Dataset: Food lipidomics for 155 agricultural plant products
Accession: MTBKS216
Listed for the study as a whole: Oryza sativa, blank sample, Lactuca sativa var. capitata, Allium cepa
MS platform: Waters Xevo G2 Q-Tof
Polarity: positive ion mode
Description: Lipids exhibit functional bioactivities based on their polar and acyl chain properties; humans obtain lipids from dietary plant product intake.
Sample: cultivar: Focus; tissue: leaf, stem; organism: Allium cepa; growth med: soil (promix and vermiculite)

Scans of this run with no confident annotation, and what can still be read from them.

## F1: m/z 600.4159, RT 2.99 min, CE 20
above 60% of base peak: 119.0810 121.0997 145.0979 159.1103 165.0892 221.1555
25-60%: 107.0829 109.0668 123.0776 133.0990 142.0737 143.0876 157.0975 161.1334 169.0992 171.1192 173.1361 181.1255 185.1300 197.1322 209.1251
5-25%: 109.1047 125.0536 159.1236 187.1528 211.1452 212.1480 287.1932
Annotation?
By mass alone: 161.1334 C12H17+, 119.0810 C4H11N2O2+.

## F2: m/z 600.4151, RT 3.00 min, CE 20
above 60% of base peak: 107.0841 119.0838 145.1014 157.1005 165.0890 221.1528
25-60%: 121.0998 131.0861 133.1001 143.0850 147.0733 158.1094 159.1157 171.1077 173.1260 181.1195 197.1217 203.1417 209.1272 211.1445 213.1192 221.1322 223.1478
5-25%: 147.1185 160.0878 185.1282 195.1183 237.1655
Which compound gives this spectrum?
By mass alone: 145.1014 C11H13+, 143.0850 C11H11+, 131.0861 C10H11+.

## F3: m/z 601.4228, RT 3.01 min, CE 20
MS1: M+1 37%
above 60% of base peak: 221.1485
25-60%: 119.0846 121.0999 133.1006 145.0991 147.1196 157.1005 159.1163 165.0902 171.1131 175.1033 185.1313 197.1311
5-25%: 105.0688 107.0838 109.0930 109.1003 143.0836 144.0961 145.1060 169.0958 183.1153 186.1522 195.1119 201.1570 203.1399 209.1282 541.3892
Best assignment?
The ion is C40H57O4+. Much of the strong signal is not assigned to this ion.

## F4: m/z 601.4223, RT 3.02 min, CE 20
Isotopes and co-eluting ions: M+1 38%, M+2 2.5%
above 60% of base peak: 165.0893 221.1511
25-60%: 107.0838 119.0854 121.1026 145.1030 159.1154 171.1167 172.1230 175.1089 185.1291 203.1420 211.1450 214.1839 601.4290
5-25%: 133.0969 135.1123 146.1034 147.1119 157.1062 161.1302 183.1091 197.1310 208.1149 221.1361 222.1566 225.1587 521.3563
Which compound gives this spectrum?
The ion is C40H57O4+. A better scan would help confirm this. Much of the strong signal is not assigned to this ion.

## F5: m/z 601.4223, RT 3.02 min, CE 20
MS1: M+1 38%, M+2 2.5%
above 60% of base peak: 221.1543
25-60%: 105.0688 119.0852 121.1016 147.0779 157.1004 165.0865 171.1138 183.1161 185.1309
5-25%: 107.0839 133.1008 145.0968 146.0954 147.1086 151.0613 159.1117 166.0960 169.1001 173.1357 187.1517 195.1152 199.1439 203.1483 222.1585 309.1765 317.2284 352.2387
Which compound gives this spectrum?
The ion is C40H57O4+. A better scan would help confirm this. Much of the strong signal is not assigned to this ion.

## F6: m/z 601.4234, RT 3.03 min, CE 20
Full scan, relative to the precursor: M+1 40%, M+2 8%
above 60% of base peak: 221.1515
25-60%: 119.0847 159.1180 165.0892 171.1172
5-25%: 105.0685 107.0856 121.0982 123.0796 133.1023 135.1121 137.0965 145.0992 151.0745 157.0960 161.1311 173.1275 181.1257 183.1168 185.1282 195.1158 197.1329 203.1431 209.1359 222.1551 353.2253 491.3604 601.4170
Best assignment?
The ion is C40H57O4+.

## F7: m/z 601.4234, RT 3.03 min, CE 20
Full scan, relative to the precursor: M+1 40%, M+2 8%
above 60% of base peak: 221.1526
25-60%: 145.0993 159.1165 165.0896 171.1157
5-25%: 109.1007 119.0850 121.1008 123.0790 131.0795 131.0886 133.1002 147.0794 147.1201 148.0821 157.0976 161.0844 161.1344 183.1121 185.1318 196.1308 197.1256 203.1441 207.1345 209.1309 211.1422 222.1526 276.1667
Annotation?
The ion is C40H57O4+. A better scan would help confirm this.

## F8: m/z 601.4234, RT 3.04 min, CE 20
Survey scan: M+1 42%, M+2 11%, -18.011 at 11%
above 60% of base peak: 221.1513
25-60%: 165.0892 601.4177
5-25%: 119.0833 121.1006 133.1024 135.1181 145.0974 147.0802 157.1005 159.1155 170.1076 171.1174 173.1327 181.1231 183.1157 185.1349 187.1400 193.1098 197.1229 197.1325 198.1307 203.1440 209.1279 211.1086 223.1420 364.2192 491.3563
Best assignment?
The ion is C40H57O4+. A better scan would help confirm this. Much of the strong signal is not assigned to this ion.

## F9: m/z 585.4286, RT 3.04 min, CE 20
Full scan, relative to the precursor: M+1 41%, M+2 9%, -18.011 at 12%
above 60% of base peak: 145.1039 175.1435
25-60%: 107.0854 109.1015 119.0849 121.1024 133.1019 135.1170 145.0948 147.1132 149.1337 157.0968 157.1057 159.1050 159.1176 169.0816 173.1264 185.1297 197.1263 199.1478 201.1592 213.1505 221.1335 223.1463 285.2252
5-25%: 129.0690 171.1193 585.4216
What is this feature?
By mass alone: 159.1176 C12H15+, 135.1170 C10H15+, 133.1019 C10H13+, 109.1015 C8H13+, 107.0854 C8H11+.

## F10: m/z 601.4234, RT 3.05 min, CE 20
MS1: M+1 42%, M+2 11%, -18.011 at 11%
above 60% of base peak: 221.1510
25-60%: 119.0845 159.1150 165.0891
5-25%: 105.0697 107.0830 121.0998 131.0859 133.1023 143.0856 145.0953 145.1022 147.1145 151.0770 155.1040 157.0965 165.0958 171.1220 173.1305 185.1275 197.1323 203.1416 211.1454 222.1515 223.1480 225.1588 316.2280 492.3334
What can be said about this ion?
The ion is C40H57O4+. A better scan would help confirm this. Much of the strong signal is not assigned to this ion.

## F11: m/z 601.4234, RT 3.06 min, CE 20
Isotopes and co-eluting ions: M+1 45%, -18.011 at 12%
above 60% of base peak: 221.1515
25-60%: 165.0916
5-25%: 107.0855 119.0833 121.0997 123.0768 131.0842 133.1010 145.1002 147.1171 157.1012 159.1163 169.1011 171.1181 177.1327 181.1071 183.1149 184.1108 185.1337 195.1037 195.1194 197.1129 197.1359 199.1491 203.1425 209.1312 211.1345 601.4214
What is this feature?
The ion is C40H57O4+. (p = 1.00).
Annotated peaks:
601.4214 C40H57O4+ precursor
211.1345 C12H19O3+
209.1312 C16H17+
203.1425 C14H19O+
199.1491 C15H19+
185.1337 C14H17+
169.1011 C13H13+
165.0916 C10H13O2+
159.1163 C12H15+
157.1012 C12H13+
147.1171 C11H15+
145.1002 C11H13+
133.1010 C10H13+
107.0855 C8H11+

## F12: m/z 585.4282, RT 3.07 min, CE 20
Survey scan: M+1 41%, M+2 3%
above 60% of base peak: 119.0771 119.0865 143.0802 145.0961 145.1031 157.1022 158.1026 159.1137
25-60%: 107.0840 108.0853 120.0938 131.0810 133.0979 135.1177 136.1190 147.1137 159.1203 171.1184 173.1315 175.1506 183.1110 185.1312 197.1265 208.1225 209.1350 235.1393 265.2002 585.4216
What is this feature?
By mass alone: 157.1022 C12H13+, 145.0961 C6H13N2O2+, 135.1177 C10H15+, 131.0810 C5H11N2O2+, 119.0865 C9H11+.

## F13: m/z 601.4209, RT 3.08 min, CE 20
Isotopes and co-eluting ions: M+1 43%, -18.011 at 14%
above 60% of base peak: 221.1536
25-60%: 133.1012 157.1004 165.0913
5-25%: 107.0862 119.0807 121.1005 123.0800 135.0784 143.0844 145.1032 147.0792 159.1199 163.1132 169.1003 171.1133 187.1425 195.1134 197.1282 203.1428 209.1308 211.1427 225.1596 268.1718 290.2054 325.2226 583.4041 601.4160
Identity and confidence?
The ion is C40H57O4+. Class: Prenol lipids. A better scan would help confirm this. (p = 0.97).
Annotated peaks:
221.1536 C14H21O2+
203.1428 C14H19O+
169.1003 C13H13+
165.0913 C10H13O2+
157.1004 C12H13+
143.0844 C11H11+
133.1012 C10H13+
123.0800 C8H11O+
121.1005 C9H13+
107.0862 C8H11+

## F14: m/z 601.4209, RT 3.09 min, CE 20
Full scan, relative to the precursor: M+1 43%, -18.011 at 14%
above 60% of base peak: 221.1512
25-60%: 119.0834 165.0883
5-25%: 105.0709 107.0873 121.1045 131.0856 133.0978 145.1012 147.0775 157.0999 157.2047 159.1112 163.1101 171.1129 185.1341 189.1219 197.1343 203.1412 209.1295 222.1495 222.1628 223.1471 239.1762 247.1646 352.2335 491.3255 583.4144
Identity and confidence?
The ion is C40H57O4+. A better scan would help confirm this. Much of the strong signal is not assigned to this ion.

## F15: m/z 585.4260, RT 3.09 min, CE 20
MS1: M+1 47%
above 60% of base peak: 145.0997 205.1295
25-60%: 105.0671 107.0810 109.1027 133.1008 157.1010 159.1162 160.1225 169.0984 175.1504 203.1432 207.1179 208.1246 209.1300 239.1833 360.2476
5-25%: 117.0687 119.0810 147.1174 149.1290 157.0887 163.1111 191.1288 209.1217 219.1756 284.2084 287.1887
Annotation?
The ion is C40H57O3+. A better scan would help confirm this. Much of the strong signal is not assigned to this ion.
